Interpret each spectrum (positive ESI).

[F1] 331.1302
STRONG (above 50% of base peak)	331.1306 [C15H24O6P+ precursor],175.0154 [C6H8O4P+]
MEDIUM (10-50%)	231.0779 [C10H16O4P+],275.0679 [C11H16O6P+ (loss of C4H8)]
WEAK (below 10%)	101.0598 [C5H9O2+],227.0467 [C10H12O4P+],98.9842 [H4O4P+]
Best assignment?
Ion formula probably C15H24O6P+. Confidence 0.50. tR 9.0 min.
Ranked candidates for C15H23O6P [M+H]+: 0.15 CCCCOP(=O)(OCC1(CO)COC1)Oc1ccccc1 (in silico); 0.85 other

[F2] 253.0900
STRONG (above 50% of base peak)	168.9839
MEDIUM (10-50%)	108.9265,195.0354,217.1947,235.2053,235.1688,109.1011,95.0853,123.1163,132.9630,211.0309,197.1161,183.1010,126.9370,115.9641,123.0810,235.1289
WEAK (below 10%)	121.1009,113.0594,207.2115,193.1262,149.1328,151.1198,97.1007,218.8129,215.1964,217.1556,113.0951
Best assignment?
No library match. No confident formula. By mass alone: 149.1328 C11H17+, 123.1163 C9H15+, 123.0810 C8H11O+, 121.1009 C9H13+, 109.1011 C8H13+, 97.1007 C7H13+, 95.0853 C7H11+. tR 9.4 min.

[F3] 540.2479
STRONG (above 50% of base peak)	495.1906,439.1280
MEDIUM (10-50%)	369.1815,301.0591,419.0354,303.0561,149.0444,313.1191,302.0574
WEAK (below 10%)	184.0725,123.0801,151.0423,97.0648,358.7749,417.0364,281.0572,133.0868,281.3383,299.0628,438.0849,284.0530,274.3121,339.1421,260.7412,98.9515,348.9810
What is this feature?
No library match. No confident formula. Precursor loses C2H7N to 495.1906. By mass alone: 133.0868 C6H13O3+, 97.0648 C6H9O+. tR 9.5 min.

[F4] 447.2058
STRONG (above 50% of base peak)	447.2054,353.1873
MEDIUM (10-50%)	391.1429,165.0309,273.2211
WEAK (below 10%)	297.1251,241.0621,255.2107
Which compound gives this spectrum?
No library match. Tentative formulas, best first: C21H37O6P2+ (100% of fragment height). Precursor loses C4H8 to 391.1429. tR 9.5 min.

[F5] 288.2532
STRONG (above 50% of base peak)	106.0863 [C4H12NO2+]
MEDIUM (10-50%)	227.2003 [C14H27O2+ (loss of C2H7NO)],288.2527 [C16H34NO3+ precursor],178.0707
WEAK (below 10%)	270.2425 [C16H32NO2+ (loss of H2O)],177.0672
What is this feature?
[M+H]+ of C16H33NO3; probably Lauryl diethanolamide, CCCCCCCCCCCC(=O)N(CCO)CCO or a near isomer. Confidence 0.83. tR 9.9 min.
Ranked candidates for C16H33NO3 [M+H]+: 0.43 Lauryl diethanolamide, CCCCCCCCCCCC(=O)N(CCO)CCO; 0.57 other

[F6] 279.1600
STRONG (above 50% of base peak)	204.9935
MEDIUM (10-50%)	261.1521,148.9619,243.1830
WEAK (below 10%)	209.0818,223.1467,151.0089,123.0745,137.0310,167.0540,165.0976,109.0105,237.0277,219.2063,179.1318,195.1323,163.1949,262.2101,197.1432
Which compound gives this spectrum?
Ion formula C16H23O4+; adduct and structure open. This scan alone may not settle the call. Much of the strong signal is not assigned to this ion. tR 10.0 min.

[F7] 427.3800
STRONG (above 50% of base peak)	111.0440 [C6H7O2+],129.0545 [C6H9O3+]
MEDIUM (10-50%)	101.0596 [C5H9O2+]
WEAK (below 10%)	269.2097 [C16H29O3+],147.0657 [C6H11O4+],335.6700,175.1681,139.9315,202.9916,251.8022
Which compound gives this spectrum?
Likely formula C26H50O4 ([M+H]+, ion C26H51O4+). Confidence 0.99. tR 10.0 min.
Ranked candidates for C26H50O4 [M+H]+: 0.21 bis(8-methylnonyl) hexanedioate, CC(C)CCCCCCCOC(=O)CCCCC(=O)OCCCCCCCC(C)C; 0.08 didecyl hexanedioate, CCCCCCCCCCOC(=O)CCCCC(=O)OCCCCCCCCCC; 0.03 bis(5-methyl-2-propan-2-ylhexyl) hexanedioate, CC(C)CCC(COC(=O)CCCCC(=O)OCC(CCC(C)C)C(C)C)C(C)C; 0.68 other

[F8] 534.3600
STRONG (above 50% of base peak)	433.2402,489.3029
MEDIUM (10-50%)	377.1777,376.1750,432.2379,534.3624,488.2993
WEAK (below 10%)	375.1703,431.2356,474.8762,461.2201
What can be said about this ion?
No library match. Tentative formulas, best first: C31H52NO4S+ (47% of fragment height). Precursor loses C2H7N to 489.3029. tR 10.3 min.

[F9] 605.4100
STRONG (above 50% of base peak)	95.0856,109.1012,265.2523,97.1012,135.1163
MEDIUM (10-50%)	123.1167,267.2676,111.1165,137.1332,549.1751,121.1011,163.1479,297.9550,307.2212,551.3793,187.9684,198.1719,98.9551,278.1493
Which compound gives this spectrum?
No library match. No confident formula. Precursor loses 3 H2O to 551.3793. By mass alone: 163.1479 C12H19+, 137.1332 C10H17+, 135.1163 C10H15+, 123.1167 C9H15+, 121.1011 C9H13+, 111.1165 C8H15+, 109.1012 C8H13+, 97.1012 C7H13+, 95.0856 C7H11+. tR 10.4 min.

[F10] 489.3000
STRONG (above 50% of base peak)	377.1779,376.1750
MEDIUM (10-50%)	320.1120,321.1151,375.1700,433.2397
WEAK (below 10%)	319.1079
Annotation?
Ion formula probably C29H44O4P+. The selected precursor is its M+2 isotope peak. tR 10.6 min.

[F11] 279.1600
STRONG (above 50% of base peak)	149.0232 [C8H5O3+],95.0856 [C7H11+]
MEDIUM (10-50%)	109.1012 [C8H13+],123.1167 [C9H15+],137.1324 [C10H17+],261.2213,243.2110,195.1373 [C12H19O2+ (loss of C4H4O2)],151.1479 [C11H19+],209.1537 [C13H21O2+ (loss of C3H2O2)],149.1321 [C11H17+],121.1011 [C9H13+],147.1167 [C11H15+],135.1169 [C10H15+],173.1321 [C13H17+],181.1217 [C11H17O2+ (loss of C5H6O2)],165.1271 [C11H17O+],177.1273 [C12H17O+]
WEAK (below 10%)	223.1691 [C14H23O2+ (loss of C2O2)],161.1322 [C12H17+],159.1166 [C12H15+],191.1431 [C13H19O+ (loss of C3H4O3)],107.0851 [C8H11+],145.1015 [C11H13+],119.0854 [C9H11+],133.1014 [C10H13+],163.1117 [C11H15O+],163.1478 [C12H19+]
Which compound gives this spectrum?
Likely formula C16H22O4 ([M+H]+, ion C16H23O4+). Confidence 0.96. tR 11.0 min.
Ranked candidates for C16H22O4 [M+H]+: 0.30 Dibutyl phthalate, CCCCOC(=O)c1ccccc1C(=O)OCCCC; 0.10 Diisobutyl phthalate, CC(C)COC(=O)c1ccccc1C(=O)OCC(C)C; 0.04 MEHP, CCCCC(CC)COC(=O)c1ccccc1C(=O)O; 0.56 other

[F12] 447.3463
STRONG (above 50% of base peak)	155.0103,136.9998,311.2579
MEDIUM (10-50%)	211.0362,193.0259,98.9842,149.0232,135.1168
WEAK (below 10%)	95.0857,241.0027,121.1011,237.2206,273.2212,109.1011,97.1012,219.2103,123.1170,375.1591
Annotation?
Ion formula probably C28H47O4+. This scan alone may not settle the call. Much of the strong signal is not assigned to this ion. tR 11.2 min.

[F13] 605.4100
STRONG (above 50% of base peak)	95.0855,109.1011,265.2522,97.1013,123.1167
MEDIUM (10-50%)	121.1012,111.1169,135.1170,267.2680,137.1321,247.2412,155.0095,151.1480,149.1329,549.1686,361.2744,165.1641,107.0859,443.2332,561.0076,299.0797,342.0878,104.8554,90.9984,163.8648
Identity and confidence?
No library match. No confident formula. By mass alone: 165.1641 C12H21+, 151.1480 C11H19+, 149.1329 C11H17+, 137.1321 C10H17+, 135.1170 C10H15+, 123.1167 C9H15+, 121.1012 C9H13+, 111.1169 C8H15+, 109.1011 C8H13+, 107.0859 C8H11+, 97.1013 C7H13+, 95.0855 C7H11+. tR 11.5 min.

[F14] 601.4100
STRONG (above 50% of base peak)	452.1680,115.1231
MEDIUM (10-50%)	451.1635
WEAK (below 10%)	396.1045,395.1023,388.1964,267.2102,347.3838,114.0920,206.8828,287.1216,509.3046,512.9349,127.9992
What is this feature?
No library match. No confident formula. By mass alone: 115.1231 C6H15N2+, 114.0920 C6H12NO+. tR 11.6 min.

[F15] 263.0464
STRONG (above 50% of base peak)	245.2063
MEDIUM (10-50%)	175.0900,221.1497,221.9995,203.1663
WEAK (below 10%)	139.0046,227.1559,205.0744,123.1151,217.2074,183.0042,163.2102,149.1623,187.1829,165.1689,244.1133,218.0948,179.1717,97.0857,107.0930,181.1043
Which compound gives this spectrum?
Ion formula probably C13H12O4P+. This scan alone may not settle the call. Much of the strong signal is not assigned to this ion. tR 11.6 min.

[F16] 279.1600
STRONG (above 50% of base peak)	149.0233 [C8H5O3+]
MEDIUM (10-50%)	261.2206,147.1168 [C11H15+],165.1274 [C11H17O+],95.0858 [C7H11+],243.2103,99.0806 [C6H11O+],109.1012 [C8H13+],123.1167 [C9H15+],135.1167 [C10H15+],121.1009 [C9H13+]
WEAK (below 10%)	163.1480 [C12H19+],181.1589 [C12H21O+ (loss of C4H2O3)],153.1277 [C10H17O+],173.1316 [C13H17+],233.2263,159.1170 [C12H15+],107.0854 [C8H11+],137.1323 [C10H17+],149.1318 [C11H17+],261.1808,161.1322 [C12H17+],163.1124 [C11H15O+],209.1532 [C13H21O2+ (loss of C3H2O2)],177.1273 [C12H17O+],151.1483,127.1116,219.0544
Which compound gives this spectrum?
Ion formula probably C16H23O4+. Confidence 0.66. tR 12.1 min.

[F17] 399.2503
STRONG (above 50% of base peak)	199.0729 [C6H16O5P+],111.0442 [C6H7O2+],143.0102 [C2H8O5P+],98.9843 [H4O4P+]
MEDIUM (10-50%)	101.0597 [C5H9O2+],101.0962 [C6H13O+],129.0547 [C6H9O3+],296.2935,124.9997 [C2H6O4P+]
WEAK (below 10%)	365.1238,127.1584,332.8547,184.0997,173.0980,354.0967,99.9055
What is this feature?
Ion formula probably C18H40O7P+. The call may need more than this one scan. Confidence 0.64. tR 13.0 min.
Ranked candidates for C18H39O7P [M+H]+: 0.43 Tri(butoxyethyl)phosphate, CCCCOCCOP(=O)(OCCOCCCC)OCCOCCCC; 0.57 other

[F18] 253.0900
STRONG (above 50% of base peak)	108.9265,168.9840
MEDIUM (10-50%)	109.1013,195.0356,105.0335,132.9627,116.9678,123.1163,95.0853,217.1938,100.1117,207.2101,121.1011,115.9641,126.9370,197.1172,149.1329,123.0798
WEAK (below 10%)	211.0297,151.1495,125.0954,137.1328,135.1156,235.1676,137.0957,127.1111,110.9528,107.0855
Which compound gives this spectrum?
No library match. No confident formula. By mass alone: 149.1329 C11H17+, 123.1163 C9H15+, 121.1011 C9H13+, 109.1013 C8H13+, 107.0855 C8H11+, 95.0853 C7H11+. tR 13.1 min.

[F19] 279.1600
STRONG (above 50% of base peak)	149.0232 [C8H5O3+]
MEDIUM (10-50%)	261.2203,109.1011 [C8H13+],95.0855 [C7H11+]
WEAK (below 10%)	123.1172 [C9H15+],243.2114,163.1485 [C12H19+],173.1324 [C13H17+],135.1161 [C10H15+],133.1009 [C10H13+],121.1022 [C9H13+],181.1203,137.1313,223.1681 [C14H23O2+ (loss of C2O2)],149.1326 [C11H17+],188.1341,209.1368,168.0306,200.0788,235.2624
Which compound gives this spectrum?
Likely formula C16H22O4 ([M+H]+, ion C16H23O4+). Class: Benzene and substituted derivatives. This scan alone may not settle the call. Confidence 0.89. tR 13.3 min.
Ranked candidates for C16H22O4 [M+H]+: 0.30 Dibutyl phthalate, CCCCOC(=O)c1ccccc1C(=O)OCCCC; 0.05 Diisobutyl phthalate, CC(C)COC(=O)c1ccccc1C(=O)OCC(C)C; 0.65 other

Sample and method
Sample origin: Mus musculus
Acquired on: LTQ Orbitrap Velos
Preparation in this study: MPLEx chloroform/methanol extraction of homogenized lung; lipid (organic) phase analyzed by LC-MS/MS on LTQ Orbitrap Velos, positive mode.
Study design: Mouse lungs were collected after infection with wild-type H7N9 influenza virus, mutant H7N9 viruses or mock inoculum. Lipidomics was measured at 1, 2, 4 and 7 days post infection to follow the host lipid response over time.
Time: 2 days
Material: lung
Method: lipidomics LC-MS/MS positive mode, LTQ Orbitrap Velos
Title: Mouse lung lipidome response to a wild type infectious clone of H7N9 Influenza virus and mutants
Keywords: omics, lipidomics, H7N9
Repository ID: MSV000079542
